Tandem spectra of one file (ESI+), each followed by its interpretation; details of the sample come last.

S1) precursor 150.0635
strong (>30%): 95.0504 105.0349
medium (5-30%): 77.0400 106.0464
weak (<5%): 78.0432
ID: Composition C9H9O2+; not identified further. The selected precursor is its M+1 isotope peak. Eluted at 1.7 min.

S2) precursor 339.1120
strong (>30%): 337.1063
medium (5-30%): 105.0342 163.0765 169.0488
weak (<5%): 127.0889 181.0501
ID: [M+Na]+ of C18H18O5, probably Diethylene glycol dibenzoate, O=C(OCCOCCOC(=O)c1ccccc1)c1ccccc1. The selected precursor is its M+2 isotope peak. Eluted at 1.8 min.

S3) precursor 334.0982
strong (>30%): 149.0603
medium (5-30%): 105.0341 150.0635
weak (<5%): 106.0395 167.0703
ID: No confident match or formula. Eluted at 2.0 min.

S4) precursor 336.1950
strong (>30%): 120.0823 [C8H10N+] 143.1193 [C7H15N2O+ (C10H11NO3 lost)]
medium (5-30%): 72.0828 [C4H10N+] 144.1223 166.0876 [C9H12NO2+ (C8H14N2O2 lost)] 171.1143 [C8H15N2O2+ (C9H11NO2 lost)]
weak (<5%): 105.0352 121.0846 131.0510 149.0617 215.0241 265.1544
ID: Tentatively Ala-Val-Phe, CC(N)C(=O)NC(C(=O)NC(Cc1ccccc1)C(=O)O)C(C)C or a related isomer (C17H25N3O4, [M+H]+). Likely class: Polypeptides. Eluted at 2.8 min.
Chance of each structure for C17H25N3O4 [M+H]+: Ala-Val-Phe, CC(N)C(=O)NC(C(=O)NC(Cc1ccccc1)C(=O)O)C(C)C (0.25); Val-Ala-Phe, CC(NC(=O)C(N)C(C)C)C(=O)NC(Cc1ccccc1)C(=O)O (0.07); none of these (0.68)

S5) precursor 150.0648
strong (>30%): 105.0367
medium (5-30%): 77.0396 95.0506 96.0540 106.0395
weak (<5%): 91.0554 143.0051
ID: Best ion formula, uncertain: C7H8N3O+. A better scan would help confirm this. Much of the strong signal is not assigned to this ion. Eluted at 3.0 min.

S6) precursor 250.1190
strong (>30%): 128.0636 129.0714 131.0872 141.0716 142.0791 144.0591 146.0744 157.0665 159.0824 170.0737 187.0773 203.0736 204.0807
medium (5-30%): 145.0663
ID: Composition C14H17O4+; not identified further. The selected precursor is its M+1 isotope peak. Eluted at 3.3 min.

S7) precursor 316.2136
strong (>30%): 105.0343 [C7H5O+] 149.0606 [C9H9O2+ (C7H21NO3 lost)]
medium (5-30%): 102.0923 [C5H12NO+] 123.1178 [C9H15+ (C7H15NO5 lost)] 150.0642
weak (<5%): 84.0829 106.0379 115.0395 316.2150 [precursor]
ID: Likely formula C16H29NO5 ([M+H]+, ion C16H30NO5+). A better scan would help confirm this. Eluted at 2.4 min.
Chance of each structure for C16H29NO5 [M+H]+: COC(=O)CCC(=O)OCCN1C(C)(C)CC(O)CC1(C)C (0.09); CC1(C)CC(OC(=O)CCCC(=O)O)CC(C)(C)N1CCO (in silico) (0.03); none of these (0.88)

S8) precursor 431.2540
strong (>30%): 86.0979 [C5H12N+] 132.1032 [C6H14NO2+] 159.0777 [C6H11N2O3+] 187.0732 [C7H11N2O4+] 229.1203 [C10H17N2O4+]
medium (5-30%): 142.0507 [C6H8NO3+] 160.0798 188.0794 203.1400 [C9H19N2O3+] 230.1250 272.1565 300.1585 303.0891 318.1697
ID: Likely formula C19H34N4O7 ([M+H]+, ion C19H35N4O7+). A better scan would help confirm this. Eluted at 2.7 min.

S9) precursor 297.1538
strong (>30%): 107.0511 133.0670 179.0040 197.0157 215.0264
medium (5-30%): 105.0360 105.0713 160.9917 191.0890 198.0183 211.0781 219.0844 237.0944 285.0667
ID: Reads as metal adduct ion. A better scan would help confirm this. Eluted at 3.7 min.

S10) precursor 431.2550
strong (>30%): 86.0976 [C5H12N+] 132.1037 [C6H14NO2+] 151.0405 [C8H7O3+] 159.0786 [C6H11N2O3+] 187.0736 [C7H11N2O4+] 201.1257 [C9H17N2O3+] 203.1416 229.1209
medium (5-30%): 141.0673 [C6H9N2O2+] 157.1351 [C8H17N2O+] 183.1146 [C9H15N2O2+] 230.1244 300.1582 303.0887
ID: Likely formula C19H34N4O7 ([M+H]+, ion C19H35N4O7+). A better scan would help confirm this. Eluted at 2.9 min.

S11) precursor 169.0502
strong (>30%): 111.0084 [C5H3O3+ (C3H6O lost)] 126.0313
medium (5-30%): 68.9988 [C3HO2+ (C5H8O2 lost)] 84.9622 109.0282 [C6H5O2+ (C2H4O2 lost)] 112.0118 141.0550 [C7H9O3+ (CO lost)] 142.0580
weak (<5%): 81.0349 [C5H5O+ (C3H4O3 lost)] 96.0206 111.0453 124.0171 127.0358 154.0256
ID: [M+H]+ of C8H8O4; best candidate, uncertain: 2,6-Dimethoxyquinone, COC1=CC(=O)C=C(OC)C1=O. Likely class: Organooxygen compounds. Eluted at 1.8 min.
Chance of each structure for C8H8O4 [M+H]+: 2,6-Dimethoxyquinone, COC1=CC(=O)C=C(OC)C1=O (0.60); 2,5-Dimethoxy-1,4-benzoquinone, COC1=CC(=O)C(OC)=CC1=O (0.14); 4,5-dimethoxycyclohexa-3,5-diene-1,2-dione, COC1=CC(=O)C(=O)C=C1OC (0.05); 3,5-dimethoxycyclohexa-3,5-diene-1,2-dione, COC1=CC(=O)C(=O)C(OC)=C1 (0.04); none of these (0.17)

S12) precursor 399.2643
strong (>30%): 70.0670 [C4H8N+] 141.1040 [C7H13N2O+] 169.0989 [C8H13N2O2+] 286.1794
medium (5-30%): 86.0976 [C5H12N+] 118.0884 [C5H12NO2+] 170.1039 183.1513 [C10H19N2O+] 187.1081 [C8H15N2O3+] 189.1249 [C8H17N2O3+] 211.1456 [C11H19N2O2+ (C8H16N2O3 lost)] 215.0241 287.1834 399.2656 [precursor]
ID: Best ion formula, uncertain: C19H35N4O5+. A better scan would help confirm this. Eluted at 2.9 min.

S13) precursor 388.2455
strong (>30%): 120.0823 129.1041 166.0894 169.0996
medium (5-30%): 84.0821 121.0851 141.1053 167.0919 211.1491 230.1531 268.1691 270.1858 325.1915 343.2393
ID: By mass alone: 84.0821 C5H10N+. Ranked ion formulas (unconfirmed): C18H34N3O6+ 0.10. Eluted at 3.5 min.

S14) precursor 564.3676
strong (>30%): 89.0621 133.0887 249.1163 267.1599 [C15H23O4+] 301.1368 337.1116
medium (5-30%): 177.1154 319.1065 319.1465 321.1013 [C9H21O12+] 321.1353 323.1487 338.1125 365.1411
ID: Best ion formula, uncertain: C24H54NO13+. Eluted at 3.3 min.

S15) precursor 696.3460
strong (>30%): 159.0938 [C10H11N2+] 171.1153 [C8H15N2O2+] 311.1758 329.1866 351.1390 368.1660 696.3448 [precursor]
medium (5-30%): 228.1372 260.1428 288.1382 327.1490 487.2733 497.2581 515.2678
ID: Tentatively CC(NC(=O)C(N)C(C)C)C(=O)NCC(=O)NC(C(=O)NC(Cc1c[nH]c2ccccc12)C(=O)NC(Cc1ccc(O)cc1)C(=O)O)C(C)O or a related isomer (C34H45N7O9, [M+H]+). Likely class: Polypeptides. Eluted at 3.3 min.
Chance of each structure for C34H45N7O9 [M+H]+: CC(NC(=O)C(N)C(C)C)C(=O)NCC(=O)NC(C(=O)NC(Cc1c[nH]c2ccccc12)C(=O)NC(Cc1ccc(O)cc1)C(=O)O)C(C)O (0.41); none of these (0.59)

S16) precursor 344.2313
strong (>30%): 89.0615 [C4H9O2+ (*CCOCCO)] 105.0347 [C7H5O+] 133.0871 [C6H13O3+ (*CCOCCOCCO)] 163.0766 [C10H11O2+ (C4H23NO6 lost)]
medium (5-30%): 123.0446 [C7H7O2+] 164.0799 177.1130 [C8H17O4+ (*CCOCCOCCOCCO)] 327.2016 [C14H31O8+ (NH3 lost)]
weak (<5%): 90.0670 106.0391 163.0470 217.0781 233.0724 301.0772
ID: [M+NH4]+ of C14H30O8, probably heptaethylene glycol, OCCOCCOCCOCCOCCOCCOCCO. Likely class: Organooxygen compounds. Eluted at 2.6 min.
Chance of each structure for C14H30O8 [M+NH4]+: heptaethylene glycol, OCCOCCOCCOCCOCCOCCOCCO (0.88); none of these (0.12)

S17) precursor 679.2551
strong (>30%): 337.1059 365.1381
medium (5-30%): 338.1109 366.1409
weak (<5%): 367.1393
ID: Ranked ion formulas (unconfirmed): C40H39O10+ 0.18; C33H43O15+ 0.16. Eluted at 2.1 min.

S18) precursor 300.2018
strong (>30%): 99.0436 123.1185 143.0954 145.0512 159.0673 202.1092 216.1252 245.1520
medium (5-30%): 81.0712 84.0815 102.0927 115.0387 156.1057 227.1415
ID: By mass alone: 123.1185 C9H15+, 84.0815 C5H10N+, 81.0712 C6H9+. Possible markers: 84.0815 (lysine or pipecolate immonium). Eluted at 2.9 min.

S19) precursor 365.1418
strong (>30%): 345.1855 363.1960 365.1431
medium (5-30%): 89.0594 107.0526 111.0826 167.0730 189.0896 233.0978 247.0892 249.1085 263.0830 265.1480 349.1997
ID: Precursor loses C5H8O4 to 233.0978. By mass alone: 111.0826 C7H11O+, 89.0594 C4H9O2+. Eluted at 3.6 min.

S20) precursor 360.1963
strong (>30%): 105.0345 [C7H5O+] 163.0771 [C10H11O2+ (C6H19N3O2S lost)] 247.1134
medium (5-30%): 70.0672 [C4H8N+] 86.0990 106.0407 150.0607 [C5H12NO2S+] 164.0803 181.0488 205.0965 215.0626 233.0701 248.1153
weak (<5%): 126.0592
ID: Likely formula C16H29N3O4S ([M+H]+, ion C16H30N3O4S+). A better scan would help confirm this. Eluted at 2.8 min.

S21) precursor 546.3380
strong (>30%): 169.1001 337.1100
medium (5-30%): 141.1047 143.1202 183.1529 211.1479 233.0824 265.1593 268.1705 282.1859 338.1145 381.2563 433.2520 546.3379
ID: By mass alone: 143.1202 C7H15N2O+, 141.1047 C7H13N2O+. Ranked ion formulas (unconfirmed): C30H48N3O4S+ 0.09. Eluted at 3.7 min.

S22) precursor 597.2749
strong (>30%): 159.0952 281.1395 283.1559 337.1082
medium (5-30%): 123.0431 181.0516 249.1167 [C15H13N4+] 277.0960 283.1256 284.1625 323.1480 338.1128 351.1349 353.2003
ID: Best ion formula, uncertain: C29H37N6O8+. A better scan would help confirm this. Eluted at 3.2 min.

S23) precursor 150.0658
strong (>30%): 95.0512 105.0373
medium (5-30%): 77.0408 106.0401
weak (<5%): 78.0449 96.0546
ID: Likely formula C7H7N3O ([M+H]+, ion C7H8N3O+). Much of the strong signal is not assigned to this ion. Eluted at 3.7 min.

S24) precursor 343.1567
strong (>30%): 105.0345 [C7H5O+] 163.0768 [C10H11O2+ (C10H12O3 lost)]
medium (5-30%): 106.0394 164.0808 181.0512 [C9H9O4+ (C11H14O lost)] 231.0546 249.0658 341.1938
weak (<5%): 123.0490 123.0802 213.0433 215.0232 247.0837 341.1624
ID: Tentatively Di(propylene glycol) dibenzoate, CC(COCC(C)OC(=O)c1ccccc1)OC(=O)c1ccccc1 or a related isomer (C20H22O5, [M+H]+). A better scan would help confirm this. Eluted at 3.0 min.
Chance of each structure for C20H22O5 [M+H]+: Di(propylene glycol) dibenzoate, CC(COCC(C)OC(=O)c1ccccc1)OC(=O)c1ccccc1 (0.33); 2-(2-benzoyloxypropoxy)propyl benzoate, CC(COC(=O)c1ccccc1)OCC(C)OC(=O)c1ccccc1 (0.21); 3-(3-benzoyloxypropoxy)propyl benzoate, O=C(OCCCOCCCOC(=O)c1ccccc1)c1ccccc1 (0.10); 3-(2-benzoyloxypropoxy)propyl benzoate, CC(COCCCOC(=O)c1ccccc1)OC(=O)c1ccccc1 (0.03); none of these (0.33)

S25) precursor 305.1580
strong (>30%): 137.0609 [C8H9O2+ (C4H17NaO5 lost)] 305.1585 [precursor]
weak (<5%): 91.0549 94.0408 105.0330 122.0378 137.0288 138.0639 181.0669 213.0917 241.0854
ID: [M+Na]+ of C12H26O7, probably Hexaethylene glycol, OCCOCCOCCOCCOCCOCCO. This ion alone may not settle the call. Eluted at 2.1 min.

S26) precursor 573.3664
strong (>30%): 147.0781 [C5H11N2O3+] 199.1822 [C11H23N2O+] 227.1773 [C12H23N2O2+] 248.1262
medium (5-30%): 86.0981 [C5H12N+] 130.0509 [C5H8NO3+] 200.1855 201.1255 [C9H17N2O3+] 228.1798 231.0993 249.1291 326.2475 [C17H32N3O3+] 329.1852 [C14H25N4O5+] 347.1955 [C14H27N4O6+]
ID: Tentatively CCC(C)C(NC(=O)C(N)CC(C)C)C(=O)NC(C(=O)NC(C(=O)NC(CCC(N)=O)C(=O)O)C(C)O)C(C)C or a related isomer (C26H48N6O8, [M+H]+). Eluted at 2.8 min.
Chance of each structure for C26H48N6O8 [M+H]+: CCC(C)C(NC(=O)C(N)CC(C)C)C(=O)NC(C(=O)NC(C(=O)NC(CCC(N)=O)C(=O)O)C(C)O)C(C)C (0.25); none of these (0.75)

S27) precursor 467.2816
strong (>30%): 151.0398 [C8H7O3+] 303.0888
medium (5-30%): 86.0978 [C5H12N+] 123.0461 [C7H7O2+] 139.0410 [C7H7O3+] 147.0441 147.1134 199.1841 207.0698 212.1076 230.1140 281.1379 304.0930 465.2412
ID: Likely formula C21H40N4O6 ([M+Na]+, ion C21H40N4NaO6+). This ion alone may not settle the call. Eluted at 2.9 min.

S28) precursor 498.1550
strong (>30%): 185.0821 [C9H13O4+]
medium (5-30%): 153.0562 [C8H9O3+] 154.0629 186.0860 194.0586 197.0818 [C10H13O4+] 209.0825 [C11H13O4+] 227.0918
weak (<5%): 87.0462 115.0399 133.0503 170.0590 259.0665 [C11H15O5S+] 403.0966
ID: Best ion formula, uncertain: C19H29N3NaO9S+. This ion alone may not settle the call. Eluted at 2.5 min.

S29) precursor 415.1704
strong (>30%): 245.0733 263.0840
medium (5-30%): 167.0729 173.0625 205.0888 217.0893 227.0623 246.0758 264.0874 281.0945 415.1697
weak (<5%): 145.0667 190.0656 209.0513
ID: Ranked ion formulas (unconfirmed): C22H27N2O4S+ 0.32. Eluted at 3.5 min.

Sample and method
Species: Homo sapiens
Acquired on: maXis
Preparation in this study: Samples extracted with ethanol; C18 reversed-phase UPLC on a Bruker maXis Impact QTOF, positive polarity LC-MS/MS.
Clinical group: healthy late preterm infant
Method: C18 RP-UPLC maXis Impact positive mode
Material: oral cavity swab
Keywords: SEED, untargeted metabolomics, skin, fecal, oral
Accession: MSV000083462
